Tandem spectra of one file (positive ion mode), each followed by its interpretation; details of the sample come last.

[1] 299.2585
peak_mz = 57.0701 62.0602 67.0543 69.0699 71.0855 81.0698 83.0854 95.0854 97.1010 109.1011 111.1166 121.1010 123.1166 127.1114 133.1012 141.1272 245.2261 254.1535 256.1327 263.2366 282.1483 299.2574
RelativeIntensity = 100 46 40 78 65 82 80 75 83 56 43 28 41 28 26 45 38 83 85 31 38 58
assignment = [C4H9+] - [C5H7+] [C5H9+] [C5H11+] [C6H9+] [C6H11+] [C7H11+] [C7H13+] [C8H13+] [C8H15+] - [C9H15+] [C8H15O+] [C10H13+] [C9H17O+] [C18H29+] - - [C18H31O+] - [precursor]
-> Tentative composition C18H35O3+. (p = 0.80). Retention 441 s.

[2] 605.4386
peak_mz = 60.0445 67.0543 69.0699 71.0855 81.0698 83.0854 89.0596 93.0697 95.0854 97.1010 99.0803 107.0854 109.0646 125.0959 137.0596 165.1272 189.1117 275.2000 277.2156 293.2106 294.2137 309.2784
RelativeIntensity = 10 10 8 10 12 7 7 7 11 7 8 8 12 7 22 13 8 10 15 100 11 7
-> Low-mass fragments fit 165.1272 C11H17O+, 137.0596 C8H9O2+, 125.0959 C8H13O+, 109.0646 C7H9O+, 107.0854 C8H11+, 99.0803 C6H11O+, 97.1010 C7H13+, 95.0854 C7H11+, 93.0697 C7H9+, 89.0596 C4H9O2+, 83.0854 C6H11+, 81.0698 C6H9+, 71.0855 C5H11+, 69.0699 C5H9+, 67.0543 C5H7+, 60.0445 C2H6NO+. Candidate ion formulas, none certain: C36H61O7+ (score 0.22, explains 91%). Retention 442 s.

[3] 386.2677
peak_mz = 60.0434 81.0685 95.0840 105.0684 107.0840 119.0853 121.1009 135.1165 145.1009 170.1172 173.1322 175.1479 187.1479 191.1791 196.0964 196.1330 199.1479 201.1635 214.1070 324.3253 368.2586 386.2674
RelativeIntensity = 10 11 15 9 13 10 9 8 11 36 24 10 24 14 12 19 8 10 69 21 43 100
assignment = [C2H6NO+] - - - - [C9H11+] - [C10H15+] [C11H13+] [C9H16NO2+] [C13H17+] [C13H19+] [C14H19+] [C14H23+] [C10H14NO3+] [C11H18NO2+] [C15H19+] [C15H21+] - - [C24H34NO2+] [precursor]
-> Ion C24H36NO3+, likely [M+H]+ of C24H35NO3; structure open. (p = 0.79). Retention 442 s.

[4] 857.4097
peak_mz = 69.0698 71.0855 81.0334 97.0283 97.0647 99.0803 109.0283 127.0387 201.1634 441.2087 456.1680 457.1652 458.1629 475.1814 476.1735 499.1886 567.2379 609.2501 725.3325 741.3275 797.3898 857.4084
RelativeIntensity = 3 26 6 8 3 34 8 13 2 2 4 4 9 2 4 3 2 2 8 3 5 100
assignment = [C5H9+] [C5H11+] [C5H5O+] [C5H5O2+] [C6H9O+] [C6H11O+] [C6H5O2+] [C6H7O3+] [C15H21+] [C20H34NaO9+] - [C28H25O6+] - [C21H31O12+] - - - [C28H42NaO13+] [C34H54NaO15+] [C34H54NaO16+] [C38H62NaO16+] [precursor]
-> Tentative composition C40H66NaO18+. This ion alone may not settle the call. (p = 0.66). Retention 443 s.

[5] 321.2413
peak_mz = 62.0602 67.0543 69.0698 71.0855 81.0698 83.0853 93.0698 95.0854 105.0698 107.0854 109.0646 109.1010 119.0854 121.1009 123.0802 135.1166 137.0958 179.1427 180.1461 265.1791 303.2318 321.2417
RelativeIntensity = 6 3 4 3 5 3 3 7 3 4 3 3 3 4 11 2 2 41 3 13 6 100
assignment = - [C5H7+] [C5H9+] [C5H11+] [C6H9+] [C6H11+] [C7H9+] [C7H11+] [C8H9+] [C8H11+] [C7H9O+] [C8H13+] [C9H11+] - [C8H11O+] [C10H15+] [C9H13O+] [C12H19O+] - [C16H25O3+] [C20H31O2+] [precursor]
-> A weak lead: FA 20:4;O, C20H32O3, [M+H]+. (p = 0.52). Retention 443 s.

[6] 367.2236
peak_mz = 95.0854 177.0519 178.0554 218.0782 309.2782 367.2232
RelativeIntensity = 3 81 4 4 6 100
assignment = [C7H11+] [C8H10NaO3+] - - - [precursor]
-> Tentative composition C22H32NaO3+. Likely class: Prenol lipids. (p = 0.81). Retention 443 s.
Possible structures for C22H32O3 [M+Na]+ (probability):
Tricycloalternarene 4a, COC1CCC(=O)C2=C1OC1(C)CC=C(C(C)CCC=C(C)C)C1C2 0.19
Tricycloalternarene 4b, COC1CCC2=C(CC3C(C(C)CCC=C(C)C)=CCC3(C)O2)C1=O 0.16
not listed 0.65

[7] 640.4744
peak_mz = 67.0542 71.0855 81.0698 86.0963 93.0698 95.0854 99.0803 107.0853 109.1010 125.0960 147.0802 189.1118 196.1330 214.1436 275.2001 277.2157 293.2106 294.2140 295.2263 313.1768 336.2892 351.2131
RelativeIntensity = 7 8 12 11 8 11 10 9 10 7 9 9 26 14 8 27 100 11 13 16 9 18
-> Low-mass fragments fit 125.0960 C8H13O+, 109.1010 C8H13+, 107.0853 C8H11+, 99.0803 C6H11O+, 95.0854 C7H11+, 93.0698 C7H9+, 86.0963 C5H12N+, 81.0698 C6H9+, 71.0855 C5H11+, 67.0542 C5H7+. Candidate ion formulas, none certain: C34H67NNaO8+ (score 0.08, explains 96%). Retention 443 s.

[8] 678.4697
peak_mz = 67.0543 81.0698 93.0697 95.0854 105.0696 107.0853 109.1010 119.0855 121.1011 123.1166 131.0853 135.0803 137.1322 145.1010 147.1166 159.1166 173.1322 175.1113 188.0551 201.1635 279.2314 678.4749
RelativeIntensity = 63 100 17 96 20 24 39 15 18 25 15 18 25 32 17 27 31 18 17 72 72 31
assignment = [C5H7+] [C6H9+] [C7H9+] [C7H11+] [C8H9+] [C8H11+] [C8H13+] [C9H11+] - [C9H15+] [C10H11+] [C9H11O+] [C10H17+] [C11H13+] [C11H15+] [C12H15+] [C13H17+] [C12H15O+] [C7H10NO5+] [C15H21+] [C18H31O2+] [precursor]
-> Tentative composition C35H69NO9P+. The call may need more than this one scan. (p = 0.54). Retention 444 s.

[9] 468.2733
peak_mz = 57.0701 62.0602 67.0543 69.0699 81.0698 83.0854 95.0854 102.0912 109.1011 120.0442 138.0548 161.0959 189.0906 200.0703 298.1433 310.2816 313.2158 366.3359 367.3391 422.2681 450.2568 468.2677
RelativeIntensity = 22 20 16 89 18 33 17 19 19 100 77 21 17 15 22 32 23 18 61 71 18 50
assignment = [C4H9+] [C2H8NO+] [C5H7+] [C5H9+] [C6H9+] [C6H11+] [C7H11+] [C5H12NO+] [C8H13+] [C7H6NO+] [C7H8NO2+] [C11H13O+] [C12H13O2+] [C12H10NO2+] [C18H20NO3+] - [C21H29O2+] - - [C27H36NO3+] - -
-> Ion C28H38NO5+, likely [M+H]+ of C28H37NO5; structure open. (p = 0.74). Retention 444 s.

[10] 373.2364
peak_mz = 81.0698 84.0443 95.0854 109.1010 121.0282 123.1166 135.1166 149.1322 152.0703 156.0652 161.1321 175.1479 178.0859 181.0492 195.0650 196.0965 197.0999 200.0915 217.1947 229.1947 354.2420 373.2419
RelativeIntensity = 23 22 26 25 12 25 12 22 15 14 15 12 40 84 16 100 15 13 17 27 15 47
assignment = [C6H9+] - [C7H11+] [C8H13+] [C7H5O2+] [C9H15+] [C10H15+] [C11H17+] - - [C12H17+] [C13H19+] - [C9H9O4+] [C10H11O4+] - - - [C16H25+] [C17H25+] - -
-> Ion C23H33O4+, likely [M+H]+ of C23H32O4; structure open. This scan alone may not settle the call. (p = 0.82). Retention 445 s.

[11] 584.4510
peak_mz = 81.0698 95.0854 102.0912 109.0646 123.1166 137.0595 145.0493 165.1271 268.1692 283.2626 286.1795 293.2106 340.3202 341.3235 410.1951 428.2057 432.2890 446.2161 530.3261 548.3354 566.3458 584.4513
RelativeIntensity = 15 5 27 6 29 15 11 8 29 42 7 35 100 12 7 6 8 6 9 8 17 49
assignment = [C6H9+] [C7H11+] [C5H12NO+] [C7H9O+] [C9H15+] [C8H9O2+] [C6H9O4+] [C11H17O+] [C18H22NO+] [C18H35O2+] [C18H24NO2+] [C18H29O3+] [C21H42NO2+] - - - - - - - - [precursor]
-> Ion C33H62NO7+, likely [M+H]+ of C33H61NO7; structure open. Likely class: Fatty Acyls. (p = 0.87). Retention 445 s.
Possible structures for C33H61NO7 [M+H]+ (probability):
CCCCCCCCCCCCCCCC(=O)OCCN1C(C)(C)CC(OC(=O)CCC(=O)OCCO)CC1(C)C (in silico) 0.19
not listed 0.81

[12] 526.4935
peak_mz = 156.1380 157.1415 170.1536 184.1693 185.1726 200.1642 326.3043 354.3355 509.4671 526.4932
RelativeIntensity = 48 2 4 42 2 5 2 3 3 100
assignment = [C9H18NO+] - [C10H20NO+] [C11H22NO+] - [C11H22NO2+] [C20H40NO2+] [C22H44NO2+] [C31H61N2O3+] [precursor]
-> Tentative composition C31H64N3O3+. This scan alone may not settle the call. (p = 0.68). Retention 446 s.

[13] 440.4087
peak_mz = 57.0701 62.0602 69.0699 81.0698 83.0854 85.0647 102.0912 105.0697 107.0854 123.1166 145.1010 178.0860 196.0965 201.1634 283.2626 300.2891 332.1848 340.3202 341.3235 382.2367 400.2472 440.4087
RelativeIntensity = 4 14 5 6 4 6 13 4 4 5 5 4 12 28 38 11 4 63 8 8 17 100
assignment = [C4H9+] [C2H8NO+] [C5H9+] [C6H9+] [C6H11+] [C5H9O+] [C5H12NO+] [C8H9+] [C8H11+] [C9H15+] [C11H13+] - - [C15H21+] [C18H35O2+] [C18H38NO2+] - [C21H42NO2+] - - - [precursor]
-> Tentative composition C27H54NO3+. (p = 0.56). Retention 447 s.
Possible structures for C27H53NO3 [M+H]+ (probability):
CCCCCCCCCCCCCCCC(=O)OCCN1C(C)(C)CC(O)CC1(C)C (in silico) 0.14
not listed 0.86

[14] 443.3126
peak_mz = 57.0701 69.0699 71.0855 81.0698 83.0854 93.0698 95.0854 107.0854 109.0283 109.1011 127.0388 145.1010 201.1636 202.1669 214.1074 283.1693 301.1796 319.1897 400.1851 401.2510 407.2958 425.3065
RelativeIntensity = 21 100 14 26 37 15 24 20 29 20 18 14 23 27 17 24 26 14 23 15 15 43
assignment = [C4H9+] [C5H9+] [C5H11+] [C6H9+] [C6H11+] [C7H9+] [C7H11+] [C8H11+] [C6H5O2+] [C8H13+] [C6H7O3+] [C11H13+] [C15H21+] - - [C19H23O2+] [C19H25O3+] [C19H27O4+] - - - -
-> Tentative composition C28H43O4+. (p = 0.56). Retention 449 s.

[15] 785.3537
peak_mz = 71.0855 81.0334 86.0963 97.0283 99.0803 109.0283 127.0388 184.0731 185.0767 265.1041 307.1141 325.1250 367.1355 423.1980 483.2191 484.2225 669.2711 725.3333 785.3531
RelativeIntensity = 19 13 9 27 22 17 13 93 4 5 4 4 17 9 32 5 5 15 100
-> Precursor loses C2H4O2 to 725.3333. Low-mass fragments fit 127.0388 C6H7O3+, 109.0283 C6H5O2+, 99.0803 C6H11O+, 97.0283 C5H5O2+, 86.0963 C5H12N+, 81.0334 C5H5O+, 71.0855 C5H11+. Retention 449 s.

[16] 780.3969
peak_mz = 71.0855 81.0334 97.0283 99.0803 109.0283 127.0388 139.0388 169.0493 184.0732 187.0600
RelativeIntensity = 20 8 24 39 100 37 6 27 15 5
assignment = [C5H11+] [C5H5O+] [C5H5O2+] [C6H11O+] [C6H5O2+] [C6H7O3+] [C7H7O3+] [C8H9O4+] [C9H12O4+•] [C8H11O5+]
-> Tentative composition C36H62NO17+. (p = 0.53). Retention 449 s.

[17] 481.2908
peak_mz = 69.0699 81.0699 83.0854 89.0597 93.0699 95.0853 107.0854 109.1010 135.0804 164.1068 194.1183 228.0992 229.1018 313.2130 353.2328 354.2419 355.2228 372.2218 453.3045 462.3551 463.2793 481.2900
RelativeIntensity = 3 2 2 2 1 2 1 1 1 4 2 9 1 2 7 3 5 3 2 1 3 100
assignment = [C5H9+] [C6H9+] [C6H11+] - [C7H9+] [C7H11+] [C8H11+] [C8H13+] [C9H11O+] - - [C11H16O5+•] - [C19H30NaO2+] [C20H33O5+] - [C21H32NaO3+] - - - - [precursor]
-> Ion C28H42NaO5+, likely [M+Na]+ of C28H42O5; structure open. This scan alone may not settle the call. (p = 0.74). Retention 449 s.
Possible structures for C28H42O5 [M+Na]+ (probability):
Chaxine B, CC(C)C(C)C=CC(C)C1CCC2C(=CC(=O)OC3(C)CCC(O)CC3=O)C(=O)CCC21C 0.29
CC(C)C(C)C=CC(C)C1CCC2C(=CC(=O)OC3CCC(C)(O)C(=O)C3)C(=O)CCC21C 0.04
not listed 0.67

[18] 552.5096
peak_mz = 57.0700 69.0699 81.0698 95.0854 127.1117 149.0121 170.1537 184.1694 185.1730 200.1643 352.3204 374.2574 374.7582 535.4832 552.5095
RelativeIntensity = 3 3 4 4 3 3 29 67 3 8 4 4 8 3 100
assignment = [C4H9+] [C5H9+] [C6H9+] [C7H11+] [C8H15O+] - [C10H20NO+] [C11H22NO+] - [C11H22NO2+] [C22H42NO2+] - - [C33H63N2O3+] [precursor]
-> Tentative composition C33H66N3O3+. This scan alone may not settle the call. (p = 0.72). Retention 449 s.

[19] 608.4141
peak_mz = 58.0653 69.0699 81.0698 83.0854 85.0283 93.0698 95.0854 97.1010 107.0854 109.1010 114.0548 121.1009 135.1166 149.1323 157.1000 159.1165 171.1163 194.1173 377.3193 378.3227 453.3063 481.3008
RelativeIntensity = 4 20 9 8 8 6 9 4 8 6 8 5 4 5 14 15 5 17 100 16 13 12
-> Ion C34H58NO8+, likely [M+NH4]+ of C34H54O8; structure open. Retention 450 s.

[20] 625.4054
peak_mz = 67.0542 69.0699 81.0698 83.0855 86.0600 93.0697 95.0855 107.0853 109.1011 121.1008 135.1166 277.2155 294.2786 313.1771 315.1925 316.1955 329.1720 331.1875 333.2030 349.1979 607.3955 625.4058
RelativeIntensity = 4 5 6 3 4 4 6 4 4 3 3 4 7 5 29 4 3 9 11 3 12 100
assignment = [C5H7+] [C5H9+] [C6H9+] [C6H11+] - [C7H9+] [C7H11+] [C8H11+] [C8H13+] - [C10H15+] [C18H29O2+] - [C18H26NaO3+] [C18H28NaO3+] - [C18H26NaO4+] [C18H28NaO4+] [C18H30NaO4+] [C18H30NaO5+] [C36H56NaO6+] [precursor]
-> Ion C36H58NaO7+, likely [M+Na]+ of C36H58O7; structure open. (p = 0.75). Retention 451 s.

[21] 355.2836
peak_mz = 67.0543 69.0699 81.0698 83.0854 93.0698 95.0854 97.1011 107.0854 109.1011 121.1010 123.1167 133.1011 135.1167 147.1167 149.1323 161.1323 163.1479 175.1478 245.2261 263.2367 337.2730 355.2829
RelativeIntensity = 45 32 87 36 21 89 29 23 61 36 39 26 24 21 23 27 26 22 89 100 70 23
assignment = [C5H7+] [C5H9+] [C6H9+] [C6H11+] [C7H9+] [C7H11+] [C7H13+] [C8H11+] [C8H13+] - [C9H15+] [C10H13+] [C10H15+] [C11H15+] [C11H17+] [C12H17+] [C12H19+] [C13H19+] [C18H29+] [C18H31O+] [C21H37O3+] [precursor]
-> Ion C21H39O4+, likely [M+H]+ of C21H38O4; structure open. (p = 0.97). Retention 451 s.

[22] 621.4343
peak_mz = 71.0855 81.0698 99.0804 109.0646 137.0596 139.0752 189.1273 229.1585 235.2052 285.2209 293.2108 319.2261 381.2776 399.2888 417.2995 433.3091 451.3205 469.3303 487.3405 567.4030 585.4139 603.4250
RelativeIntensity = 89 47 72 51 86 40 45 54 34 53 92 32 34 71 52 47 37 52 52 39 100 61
assignment = [C5H11+] [C6H9+] [C6H11O+] [C7H9O+] [C8H9O2+] [C8H11O2+] [C13H17O+] [C16H21O+] [C16H27O+] [C20H29O+] [C18H29O3+] [C20H31O3+] - [C26H39O3+] [C26H41O4+] - - - [C30H47O5+] [C36H55O5+] [C36H57O6+] [C36H59O7+]
-> Tentative composition C36H61O8+. This ion alone may not settle the call. (p = 0.55). Retention 451 s.

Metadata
Sample origin: Alternaria
Acquired on: Q Exactive
Time: 3 weeks
Method: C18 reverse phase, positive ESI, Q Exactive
Extract: ethyl acetate
Material: fungal culture extract
Dataset: Chemical and Genetic Fungal Diversity
Accession: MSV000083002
